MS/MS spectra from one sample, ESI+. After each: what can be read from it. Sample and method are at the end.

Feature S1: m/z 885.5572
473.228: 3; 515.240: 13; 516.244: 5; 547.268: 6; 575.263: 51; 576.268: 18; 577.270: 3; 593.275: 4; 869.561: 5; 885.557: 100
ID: Ion formula probably C55H73N4O6+. This spectrum alone may not be enough to confirm it. Retention time: 7.1 min.

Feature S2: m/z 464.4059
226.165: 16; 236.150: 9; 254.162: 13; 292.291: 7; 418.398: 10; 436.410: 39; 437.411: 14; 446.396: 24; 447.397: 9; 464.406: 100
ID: Precursor loses CO to 436.410. No confident formula. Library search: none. Retention time: 7.2 min.

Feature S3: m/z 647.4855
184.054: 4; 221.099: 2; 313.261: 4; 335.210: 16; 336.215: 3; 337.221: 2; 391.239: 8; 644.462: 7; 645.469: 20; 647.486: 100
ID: No confident formula. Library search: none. Retention time: 7.2 min.

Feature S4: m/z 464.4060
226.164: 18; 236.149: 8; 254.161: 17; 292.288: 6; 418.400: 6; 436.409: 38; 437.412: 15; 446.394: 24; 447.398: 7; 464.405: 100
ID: Precursor loses H2O to 446.394, CO to 436.409, CH2O2 to 418.400. No confident formula. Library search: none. Retention time: 7.2 min.

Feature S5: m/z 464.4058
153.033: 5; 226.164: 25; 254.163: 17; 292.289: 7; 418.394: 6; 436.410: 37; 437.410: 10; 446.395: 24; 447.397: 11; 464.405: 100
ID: Precursor loses H2O to 446.395, CO to 436.410. No confident formula. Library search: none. Retention time: 7.2 min.

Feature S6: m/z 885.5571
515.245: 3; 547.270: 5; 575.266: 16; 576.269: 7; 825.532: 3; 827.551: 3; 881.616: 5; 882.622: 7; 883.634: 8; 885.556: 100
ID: Ion formula probably C55H73N4O6+. This spectrum alone may not be enough to confirm it. Retention time: 7.3 min.

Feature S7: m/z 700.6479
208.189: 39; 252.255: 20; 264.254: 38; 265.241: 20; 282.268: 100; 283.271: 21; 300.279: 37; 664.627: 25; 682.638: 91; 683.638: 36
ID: Ion formula probably C42H86NO6+. This scan alone may not settle the call. Retention time: 7.3 min.

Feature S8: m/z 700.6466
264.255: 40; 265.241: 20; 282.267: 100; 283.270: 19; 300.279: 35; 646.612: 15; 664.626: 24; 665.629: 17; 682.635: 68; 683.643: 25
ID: Ion formula probably C42H86NO6+. This scan alone may not settle the call. Retention time: 7.4 min.

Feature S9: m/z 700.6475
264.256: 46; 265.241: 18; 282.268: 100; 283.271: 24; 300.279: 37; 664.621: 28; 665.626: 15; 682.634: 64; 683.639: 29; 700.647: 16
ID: Ion formula probably C42H86NO6+. This scan alone may not settle the call. Retention time: 7.4 min.

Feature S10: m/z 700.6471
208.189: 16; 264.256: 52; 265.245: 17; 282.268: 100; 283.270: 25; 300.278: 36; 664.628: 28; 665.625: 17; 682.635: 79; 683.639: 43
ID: Ion formula probably C42H86NO6+. This scan alone may not settle the call. Retention time: 7.4 min.

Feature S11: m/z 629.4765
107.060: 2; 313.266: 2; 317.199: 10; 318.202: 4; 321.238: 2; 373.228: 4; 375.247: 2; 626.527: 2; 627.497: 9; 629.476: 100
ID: By mass alone: 107.060 C6H7N2+. No confident formula. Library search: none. Retention time: 7.6 min.

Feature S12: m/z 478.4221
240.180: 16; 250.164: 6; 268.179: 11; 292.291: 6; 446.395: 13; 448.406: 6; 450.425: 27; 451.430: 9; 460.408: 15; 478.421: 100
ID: Precursor loses CO to 450.425, CH4O to 446.395. No confident formula. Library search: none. Retention time: 7.8 min.

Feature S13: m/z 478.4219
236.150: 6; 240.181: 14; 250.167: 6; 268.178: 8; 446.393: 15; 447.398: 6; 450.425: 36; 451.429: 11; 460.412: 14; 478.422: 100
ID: Precursor loses CO to 450.425. No confident formula. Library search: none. Retention time: 7.8 min.

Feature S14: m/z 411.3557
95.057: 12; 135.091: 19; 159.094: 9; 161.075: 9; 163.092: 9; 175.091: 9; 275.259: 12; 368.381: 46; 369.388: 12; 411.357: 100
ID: No confident formula. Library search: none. Retention time: 7.8 min.

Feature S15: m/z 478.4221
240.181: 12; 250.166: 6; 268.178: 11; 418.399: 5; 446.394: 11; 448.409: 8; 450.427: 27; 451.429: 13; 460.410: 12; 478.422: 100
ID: Precursor loses H2O to 460.410, CO to 450.427, CH2O to 448.409, C2H4O2 to 418.399. No confident formula. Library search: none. Retention time: 7.8 min.

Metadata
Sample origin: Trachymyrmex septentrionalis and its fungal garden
Instrument: impact HD
This injection: latitude and longitude as deposited: 39.87 N, 74.53 W; material: fungus garden; extract: dichloromethane:methanol 2:1
Project: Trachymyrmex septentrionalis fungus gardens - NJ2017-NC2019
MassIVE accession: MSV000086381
